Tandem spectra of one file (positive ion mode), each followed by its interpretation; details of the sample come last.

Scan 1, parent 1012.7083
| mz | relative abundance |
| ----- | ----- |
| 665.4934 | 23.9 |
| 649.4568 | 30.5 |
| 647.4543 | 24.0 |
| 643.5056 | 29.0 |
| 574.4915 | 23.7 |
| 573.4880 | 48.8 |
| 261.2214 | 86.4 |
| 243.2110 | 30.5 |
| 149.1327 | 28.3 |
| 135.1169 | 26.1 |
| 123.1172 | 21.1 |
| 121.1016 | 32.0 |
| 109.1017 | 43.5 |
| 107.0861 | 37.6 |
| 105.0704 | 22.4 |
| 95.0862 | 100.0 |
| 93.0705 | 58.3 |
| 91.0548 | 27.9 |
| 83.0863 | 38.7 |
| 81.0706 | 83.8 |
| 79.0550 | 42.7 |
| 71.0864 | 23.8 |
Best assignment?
Low-mass fragments fit 123.1172 C9H15+, 121.1016 C9H13+, 109.1017 C8H13+, 107.0861 C8H11+, 105.0704 C8H9+, 95.0862 C7H11+, 93.0705 C7H9+, 91.0548 C7H7+, 83.0863 C6H11+, 81.0706 C6H9+, 79.0550 C6H7+, 71.0864 C5H11+. Commonly read as 91.0548 (benzyl or tropylium), though other structures fit. Eluted at 920 s.

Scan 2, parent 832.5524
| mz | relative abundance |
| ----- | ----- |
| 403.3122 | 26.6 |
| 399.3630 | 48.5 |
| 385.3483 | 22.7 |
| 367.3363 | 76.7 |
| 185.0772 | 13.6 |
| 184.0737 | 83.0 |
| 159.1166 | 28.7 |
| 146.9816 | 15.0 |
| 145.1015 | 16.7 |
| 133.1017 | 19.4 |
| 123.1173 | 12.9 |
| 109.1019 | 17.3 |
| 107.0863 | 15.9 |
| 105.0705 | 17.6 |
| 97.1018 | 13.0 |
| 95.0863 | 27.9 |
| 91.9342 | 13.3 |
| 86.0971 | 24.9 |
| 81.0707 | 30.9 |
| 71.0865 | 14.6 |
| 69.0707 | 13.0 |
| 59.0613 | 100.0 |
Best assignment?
Low-mass fragments fit 145.1015 C11H13+, 133.1017 C10H13+, 123.1173 C9H15+, 109.1019 C8H13+, 107.0863 C8H11+, 105.0705 C8H9+, 97.1018 C7H13+, 95.0863 C7H11+, 86.0971 C5H12N+, 81.0707 C6H9+, 71.0865 C5H11+, 69.0707 C5H9+, 59.0613 C2H7N2+. Eluted at 921 s.

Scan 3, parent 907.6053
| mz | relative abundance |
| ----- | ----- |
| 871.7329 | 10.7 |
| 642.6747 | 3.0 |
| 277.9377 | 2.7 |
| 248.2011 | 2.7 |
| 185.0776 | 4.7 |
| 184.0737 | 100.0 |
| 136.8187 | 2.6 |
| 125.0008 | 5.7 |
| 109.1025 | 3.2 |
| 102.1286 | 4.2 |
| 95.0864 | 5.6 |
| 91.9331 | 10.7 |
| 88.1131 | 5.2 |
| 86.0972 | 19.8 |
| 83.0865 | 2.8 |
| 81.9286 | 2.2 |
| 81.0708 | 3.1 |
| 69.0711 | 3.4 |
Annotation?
Low-mass fragments fit 95.0864 C7H11+, 88.1131 C5H14N+, 86.0972 C5H12N+. Eluted at 921 s.

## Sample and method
Source: Homo sapiens
Instrument: Q-Exactive
Preparation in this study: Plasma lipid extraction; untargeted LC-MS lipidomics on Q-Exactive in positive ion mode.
Material: plasma
Clinical group: early-stage lung cancer
Method: positive mode LC-MS, Q-Exactive
Title: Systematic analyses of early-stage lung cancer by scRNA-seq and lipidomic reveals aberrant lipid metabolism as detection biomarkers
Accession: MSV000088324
